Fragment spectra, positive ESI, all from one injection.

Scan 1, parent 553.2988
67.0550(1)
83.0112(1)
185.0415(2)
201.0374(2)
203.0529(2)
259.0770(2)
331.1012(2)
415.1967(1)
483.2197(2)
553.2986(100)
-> A weak lead: MGMG 18:3;O, C27H46O10, [M+Na]+. Confidence 0.58. CE 27.5.
Peak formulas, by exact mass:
- 553.2986 = C27H46NaO10+ (precursor)
- 483.2197 = C22H36NaO10+ (C5H10 lost)
- 415.1967 = C20H31O9+
- 331.1012 = C12H20NaO9+
- 203.0529 = C6H12NaO6+
- 201.0374 = C6H10NaO6+
- 185.0415 = C6H10NaO5+
- 83.0112 = C2H4NaO2+
- 67.0550 = C5H7+

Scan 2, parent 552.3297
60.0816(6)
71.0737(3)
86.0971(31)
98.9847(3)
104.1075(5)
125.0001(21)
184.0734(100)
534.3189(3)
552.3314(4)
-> A weak lead: PC 18:1;O, C26H50NO9P, [M+H]+. Confidence 0.74. CE 27.5.
Peak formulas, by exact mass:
- 552.3314 = C26H51NO9P+ (precursor)
- 184.0734 = C5H15NO4P+
- 125.0001 = C2H6O4P+
- 104.1075 = C5H14NO+
- 86.0971 = C5H12N+
- 60.0816 = C3H10N+

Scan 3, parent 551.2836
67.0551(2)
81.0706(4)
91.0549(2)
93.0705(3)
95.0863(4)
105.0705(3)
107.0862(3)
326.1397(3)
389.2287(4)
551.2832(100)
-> Low-mass fragments fit 107.0862 C8H11+, 105.0705 C8H9+, 95.0863 C7H11+, 93.0705 C7H9+, 91.0549 C7H7+, 81.0706 C6H9+. Often a marker: 91.0549 (benzyl or tropylium); isomers are possible. CE 27.5.

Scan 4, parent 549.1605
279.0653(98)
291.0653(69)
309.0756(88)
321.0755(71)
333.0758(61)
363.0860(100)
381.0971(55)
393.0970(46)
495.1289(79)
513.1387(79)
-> Ion formula C26H29O13+; adduct and structure open. Likely class: Flavonoids. Confidence 1.00. CE 27.5.
Peak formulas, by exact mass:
- 513.1387 = C26H25O11+ (2 H2O lost)
- 495.1289 = C26H23O10+ (3 H2O lost)
- 381.0971 = C21H17O7+
- 321.0755 = C19H13O5+
- 309.0756 = C18H13O5+
- 291.0653 = C18H11O4+
- 279.0653 = C17H11O4+

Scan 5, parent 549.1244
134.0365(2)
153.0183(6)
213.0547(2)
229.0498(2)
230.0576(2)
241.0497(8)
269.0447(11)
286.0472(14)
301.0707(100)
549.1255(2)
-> Tentatively COc1ccc(-c2coc3cc(OC4OC(COC(=O)CC(=O)O)C(O)C(O)C4O)cc(O)c3c2=O)cc1O or a related isomer (C25H24O14, [M+H]+). Likely class: Isoflavonoids. Confidence 0.52. CE 27.5.
Peak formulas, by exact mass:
- 549.1255 = C25H25O14+ (precursor)
- 301.0707 = C16H13O6+
- 286.0472 = C15H10O6+•
- 269.0447 = C15H9O5+
- 241.0497 = C14H9O4+
- 153.0183 = C7H5O4+

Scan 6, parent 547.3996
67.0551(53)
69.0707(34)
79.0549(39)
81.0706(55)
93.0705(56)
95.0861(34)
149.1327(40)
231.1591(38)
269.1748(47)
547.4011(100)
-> Tentative composition C33H55O6+. Confidence 0.85. CE 27.5.
Peak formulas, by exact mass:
- 547.4011 = C33H55O6+ (precursor)
- 269.1748 = C15H25O4+
- 231.1591 = C12H23O4+
- 149.1327 = C11H17+
- 95.0861 = C7H11+
- 93.0705 = C7H9+
- 81.0706 = C6H9+
- 79.0549 = C6H7+
- 69.0707 = C5H9+
- 67.0551 = C5H7+

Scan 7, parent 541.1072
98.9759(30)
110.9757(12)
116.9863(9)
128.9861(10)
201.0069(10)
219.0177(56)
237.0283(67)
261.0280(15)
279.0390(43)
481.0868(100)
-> Neutral losses: C2H4O2 to 481.0868. Tentative formulas, best first: C15H28N4NaO12P2+, score 0.10. CE 27.5.

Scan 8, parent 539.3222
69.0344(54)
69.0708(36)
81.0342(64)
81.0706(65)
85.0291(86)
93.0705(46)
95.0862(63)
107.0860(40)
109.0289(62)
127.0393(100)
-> Tentative composition C29H47O9+. Confidence 0.78. CE 27.5.
Peak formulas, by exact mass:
- 127.0393 = C6H7O3+
- 109.0289 = C6H5O2+
- 107.0860 = C8H11+
- 95.0862 = C7H11+
- 93.0705 = C7H9+
- 85.0291 = C4H5O2+
- 81.0706 = C6H9+
- 81.0342 = C5H5O+
- 69.0708 = C5H9+
- 69.0344 = C4H5O+

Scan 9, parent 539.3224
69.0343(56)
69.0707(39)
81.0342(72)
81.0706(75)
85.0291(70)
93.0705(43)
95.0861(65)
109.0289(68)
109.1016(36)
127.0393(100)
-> Tentative composition C29H47O9+. Confidence 0.78. CE 27.5.
Peak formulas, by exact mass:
- 127.0393 = C6H7O3+
- 109.1016 = C8H13+
- 109.0289 = C6H5O2+
- 95.0861 = C7H11+
- 93.0705 = C7H9+
- 85.0291 = C4H5O2+
- 81.0706 = C6H9+
- 81.0342 = C5H5O+
- 69.0707 = C5H9+
- 69.0343 = C4H5O+

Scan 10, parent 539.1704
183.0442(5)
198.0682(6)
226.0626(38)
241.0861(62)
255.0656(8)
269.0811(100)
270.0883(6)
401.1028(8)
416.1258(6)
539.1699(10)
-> Likely formula C32H26O8 ([M+H]+, ion C32H27O8+). Confidence 0.81. CE 27.5.
Peak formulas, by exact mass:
- 539.1699 = C32H27O8+ (precursor)
- 401.1028 = C24H17O6+
- 269.0811 = C16H13O4+
- 255.0656 = C15H11O4+
- 241.0861 = C15H13O3+
- 226.0626 = C14H10O3+•
- 183.0442 = C12H7O2+

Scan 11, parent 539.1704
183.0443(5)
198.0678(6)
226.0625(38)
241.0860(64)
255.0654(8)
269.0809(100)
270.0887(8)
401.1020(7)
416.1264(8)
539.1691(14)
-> Likely formula C32H26O8 ([M+H]+, ion C32H27O8+). Confidence 0.82. CE 27.5.
Peak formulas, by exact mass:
- 539.1691 = C32H27O8+ (precursor)
- 401.1020 = C24H17O6+
- 269.0809 = C16H13O4+
- 255.0654 = C15H11O4+
- 241.0860 = C15H13O3+
- 226.0625 = C14H10O3+•
- 183.0443 = C12H7O2+

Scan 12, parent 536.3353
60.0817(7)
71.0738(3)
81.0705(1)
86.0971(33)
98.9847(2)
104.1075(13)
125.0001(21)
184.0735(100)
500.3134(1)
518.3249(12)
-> A weak lead: LPC 18:2;O, C26H50NO8P, [M+H]+. Confidence 0.94. CE 27.5.
Peak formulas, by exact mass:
- 518.3249 = C26H49NO7P+ (H2O lost)
- 184.0735 = C5H15NO4P+
- 125.0001 = C2H6O4P+
- 104.1075 = C5H14NO+
- 86.0971 = C5H12N+
- 60.0817 = C3H10N+

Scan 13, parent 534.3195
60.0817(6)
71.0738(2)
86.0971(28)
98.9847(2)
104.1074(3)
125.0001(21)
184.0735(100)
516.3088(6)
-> Likely the lipid PC 18:2 (C26H48NO8P, [M+H]+). Confidence 0.72. CE 27.5.
Peak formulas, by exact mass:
- 516.3088 = C26H47NO7P+ (H2O lost)
- 184.0735 = C5H15NO4P+
- 125.0001 = C2H6O4P+
- 86.0971 = C5H12N+
- 60.0817 = C3H10N+

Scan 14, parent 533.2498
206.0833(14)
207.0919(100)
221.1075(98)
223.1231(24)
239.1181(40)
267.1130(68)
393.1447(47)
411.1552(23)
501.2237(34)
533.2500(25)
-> Neutral losses: CH4O to 501.2237. CE 27.5.

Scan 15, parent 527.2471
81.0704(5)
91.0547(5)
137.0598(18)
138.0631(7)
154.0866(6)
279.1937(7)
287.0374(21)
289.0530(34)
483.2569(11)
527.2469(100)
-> Likely formula C24H40O11 ([M+Na]+, ion C24H40NaO11+). Confidence 0.89. CE 27.5.
Peak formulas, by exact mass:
- 527.2469 = C24H40NaO11+ (precursor)
- 483.2569 = C23H40NaO9+ (CO2 lost)
- 289.0530 = C9H14NaO9+
- 287.0374 = C9H12NaO9+
- 279.1937 = C15H28NaO3+
- 137.0598 = C8H9O2+
- 91.0547 = C7H7+
- 81.0704 = C6H9+

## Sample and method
Organism listed for the study: Erythrina variegata
Instrument: Q Exactive
Data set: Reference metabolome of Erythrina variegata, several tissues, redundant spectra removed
